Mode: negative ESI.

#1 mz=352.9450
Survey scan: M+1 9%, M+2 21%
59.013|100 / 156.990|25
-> Likely salt cluster ion: C6H12O10PK2-. It comes off at 416 s. Collision energy 35.

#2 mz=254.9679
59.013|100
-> Likely salt cluster ion: C6H9O6K2-. The spectrum may be mixed. It comes off at 416 s. Collision energy 35.

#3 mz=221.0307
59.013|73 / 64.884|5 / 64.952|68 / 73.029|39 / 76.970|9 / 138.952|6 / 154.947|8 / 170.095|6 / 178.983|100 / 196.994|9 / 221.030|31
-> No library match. Formula candidates: C8H13O3S2- (score 0.43, explains 79%). Mass differences fit C3H6 to 178.983. By mass alone: 73.029 C3H5O2-, 59.013 C2H3O2-. It comes off at 417 s. Collision energy 35.

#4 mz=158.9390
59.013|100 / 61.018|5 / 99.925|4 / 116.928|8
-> Likely inorganic or metal-containing ion. This scan alone may not settle the call. The spectrum may be mixed. It comes off at 417 s. Collision energy 35.

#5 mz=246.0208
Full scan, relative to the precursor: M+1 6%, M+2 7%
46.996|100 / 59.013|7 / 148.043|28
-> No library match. Formula candidates: C5H13NO6PS- (score 0.77, explains 84%). The first would be C5H14NO6PS as [M-H]-. Mass differences fit H3PO4 to 148.043. By mass alone: 59.013 C2H3O2-. It comes off at 418 s. Collision energy 35.

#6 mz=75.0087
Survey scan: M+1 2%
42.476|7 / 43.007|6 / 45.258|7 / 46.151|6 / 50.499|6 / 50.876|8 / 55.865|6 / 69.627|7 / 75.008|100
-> Ion formula C2H3O3-; adduct and structure open. This scan alone may not settle the call. It comes off at 419 s. Collision energy 35.

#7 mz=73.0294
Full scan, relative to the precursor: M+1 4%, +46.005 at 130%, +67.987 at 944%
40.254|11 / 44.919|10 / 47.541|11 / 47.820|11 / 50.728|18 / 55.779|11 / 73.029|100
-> Tentative composition C3H5O2-. This scan alone may not settle the call. It comes off at 419 s. Collision energy 35.

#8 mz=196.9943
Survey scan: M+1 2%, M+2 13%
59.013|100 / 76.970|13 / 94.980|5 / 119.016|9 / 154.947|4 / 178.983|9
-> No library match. Formula candidates: C5H9O4S2- (score 0.71, explains 75%). The first would be C5H10O4S2 as [M-H]-. It comes off at 421 s. Collision energy 35.

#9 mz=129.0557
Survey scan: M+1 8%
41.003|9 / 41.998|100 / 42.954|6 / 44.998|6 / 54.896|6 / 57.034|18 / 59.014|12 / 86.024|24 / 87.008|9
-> Ion formula C6H9O3-; adduct and structure open. Some main peaks are unassigned, so the spectrum may be mixed. It comes off at 421 s. Collision energy 35.

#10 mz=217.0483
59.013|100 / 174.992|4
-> Likely Mannitol, OCC(O)C(O)C(O)C(O)CO or a close isomer (C6H14O6, [M+Cl]-). Likely class: Organooxygen compounds. The spectrum may be mixed. It comes off at 422 s. Collision energy 35.
Chance of each structure for C6H14O6 [M+Cl]-: Mannitol, OCC(O)C(O)C(O)C(O)CO (0.77) | 2-(hydroxymethyl)pentane-1,2,3,4,5-pentol, OCC(O)C(O)C(O)(CO)CO (0.04) | other (0.19)

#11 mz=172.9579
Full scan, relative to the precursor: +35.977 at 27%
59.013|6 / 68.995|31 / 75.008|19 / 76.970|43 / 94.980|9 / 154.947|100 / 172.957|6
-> Likely inorganic or metal-containing ion. It comes off at 423 s. Collision energy 35.

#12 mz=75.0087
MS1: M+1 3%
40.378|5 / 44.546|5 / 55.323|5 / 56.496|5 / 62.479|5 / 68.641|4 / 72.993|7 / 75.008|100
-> Ion formula C2H3O3-; adduct and structure open. This scan alone may not settle the call. It comes off at 424 s. Collision energy 35.

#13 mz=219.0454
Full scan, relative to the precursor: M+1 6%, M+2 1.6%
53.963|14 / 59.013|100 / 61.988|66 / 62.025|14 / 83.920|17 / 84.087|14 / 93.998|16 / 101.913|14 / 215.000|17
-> Ion formula C6H14ClO6-; adduct and structure open. The selected precursor is its M+2 isotope peak. It comes off at 424 s. Collision energy 35.

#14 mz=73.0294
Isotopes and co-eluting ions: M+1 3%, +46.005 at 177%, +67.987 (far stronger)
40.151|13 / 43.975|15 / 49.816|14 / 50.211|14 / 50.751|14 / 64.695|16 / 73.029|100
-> Ion formula C3H5O2-; adduct and structure open. This scan alone may not settle the call. It comes off at 425 s. Collision energy 35.

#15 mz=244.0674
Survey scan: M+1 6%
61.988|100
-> Tentative composition C6H14NO9-. It comes off at 425 s. Collision energy 35.

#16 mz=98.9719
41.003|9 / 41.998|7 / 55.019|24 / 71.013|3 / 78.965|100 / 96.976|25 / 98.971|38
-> Likely inorganic or metal-containing ion. It comes off at 426 s. Collision energy 35.

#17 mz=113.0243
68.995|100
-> C5H5O3-; most likely C5H6O3 as [M-H]-. No structure assigned. Some main peaks are unassigned, so the spectrum may be mixed. The spectrum may be mixed. It comes off at 428 s. Collision energy 35.

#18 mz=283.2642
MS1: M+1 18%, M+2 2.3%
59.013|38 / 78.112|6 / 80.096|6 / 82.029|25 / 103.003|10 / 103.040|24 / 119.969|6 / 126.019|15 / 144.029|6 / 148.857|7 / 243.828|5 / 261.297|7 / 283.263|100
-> Ion formula C18H35O2-; adduct and structure open. It comes off at 428 s. Collision energy 35.

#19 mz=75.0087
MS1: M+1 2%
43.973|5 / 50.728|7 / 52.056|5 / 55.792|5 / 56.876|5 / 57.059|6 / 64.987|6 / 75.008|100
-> Tentative composition C2H3O3-. It comes off at 429 s. Collision energy 35.

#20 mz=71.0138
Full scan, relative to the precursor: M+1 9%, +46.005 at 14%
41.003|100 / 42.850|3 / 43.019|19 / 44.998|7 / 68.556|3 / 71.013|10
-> Peaks explained: 44.998 CHO2-, 43.019 C2H3O-, 41.003 C2HO-. Ion formula C3H3O2-; adduct and structure open. May be an in-source fragment. It comes off at 429 s. Collision energy 35.

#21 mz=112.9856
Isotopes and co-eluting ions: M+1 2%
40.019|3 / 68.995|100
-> Tentatively Trifluoroacetic acid, O=C(O)C(F)(F)F or a related isomer (C2HF3O2, [M-H]-). It comes off at 430 s. Collision energy 35.
Chance of each structure for C2HF3O2 [M-H]-: Trifluoroacetic acid, O=C(O)C(F)(F)F (0.49) | other (0.51)

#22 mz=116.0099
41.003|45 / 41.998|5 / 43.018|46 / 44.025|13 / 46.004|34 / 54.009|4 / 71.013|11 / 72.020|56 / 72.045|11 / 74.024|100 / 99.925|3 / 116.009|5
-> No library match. Formula: undetermined. Mass differences fit CO2 to 72.020. By mass alone: 71.013 C3H3O2-, 43.018 C2H3O-, 41.003 C2HO-. The spectrum may be mixed. It comes off at 430 s. Collision energy 35.

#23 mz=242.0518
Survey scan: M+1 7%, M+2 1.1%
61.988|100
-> Tentative composition C6H12NO9-. This scan alone may not settle the call. It comes off at 431 s. Collision energy 35.

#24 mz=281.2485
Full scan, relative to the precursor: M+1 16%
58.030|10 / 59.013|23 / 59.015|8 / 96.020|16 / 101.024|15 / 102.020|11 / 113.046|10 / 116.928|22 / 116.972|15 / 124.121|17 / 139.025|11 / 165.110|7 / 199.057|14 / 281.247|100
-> Tentative composition C18H33O2-. This scan alone may not settle the call. It comes off at 432 s. Collision energy 35.

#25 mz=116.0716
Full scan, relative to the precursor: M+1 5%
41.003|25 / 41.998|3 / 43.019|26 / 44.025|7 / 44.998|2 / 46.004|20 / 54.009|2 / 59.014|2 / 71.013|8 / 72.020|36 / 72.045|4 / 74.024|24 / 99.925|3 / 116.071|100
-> Peaks explained: 74.024 C2H4NO2-, 43.019 C2H3O-, 41.003 C2HO-. C5H10NO2-; most likely C5H11NO2 as [M-H]-. No structure assigned. It comes off at 432 s. Collision energy 35.

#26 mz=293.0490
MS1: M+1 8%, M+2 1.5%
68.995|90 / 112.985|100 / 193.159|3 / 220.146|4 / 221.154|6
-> Assigned ions: 112.985 C2F3O2-, 68.995 CF3-. Tentatively O=C(OCC(O)C(O)C(O)CO)C(F)(F)F (C7H11F3O6, [M+HCOO]-). It comes off at 433 s. Collision energy 35.
Chance of each structure for C7H11F3O6 [M+HCOO]-: O=C(OCC(O)C(O)C(O)CO)C(F)(F)F (0.63) | other (0.37)

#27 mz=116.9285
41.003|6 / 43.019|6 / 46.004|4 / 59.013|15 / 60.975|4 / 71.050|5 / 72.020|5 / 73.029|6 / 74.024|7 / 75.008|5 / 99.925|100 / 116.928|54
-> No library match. Formula: undetermined. It comes off at 433 s. Collision energy 35.

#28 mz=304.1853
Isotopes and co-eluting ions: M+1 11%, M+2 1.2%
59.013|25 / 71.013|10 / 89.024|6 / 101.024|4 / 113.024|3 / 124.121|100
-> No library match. Formula: undetermined. Mass differences fit C6H12O6 to 124.121. By mass alone: 89.024 C3H5O3-, 71.013 C3H3O2-, 59.013 C2H3O2-. It comes off at 433 s. Collision energy 35.

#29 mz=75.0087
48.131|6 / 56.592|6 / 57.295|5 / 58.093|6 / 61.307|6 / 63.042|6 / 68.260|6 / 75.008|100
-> Ion formula C2H3O3-; adduct and structure open. This scan alone may not settle the call. It comes off at 433 s. Collision energy 35.

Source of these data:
Sample origin: Homo sapiens
MS platform: Thermo Orbitrap Fusion Lumos Tribrid
Sample metadata: material: bone marrow serum; time: day 28 after CAR T infusion; treatment: CD19 CAR T cell therapy; clinical group: leukemia, short-term responder to CD19 CAR T therapy; method: HILIC negative; outcome: Short term responders
Study: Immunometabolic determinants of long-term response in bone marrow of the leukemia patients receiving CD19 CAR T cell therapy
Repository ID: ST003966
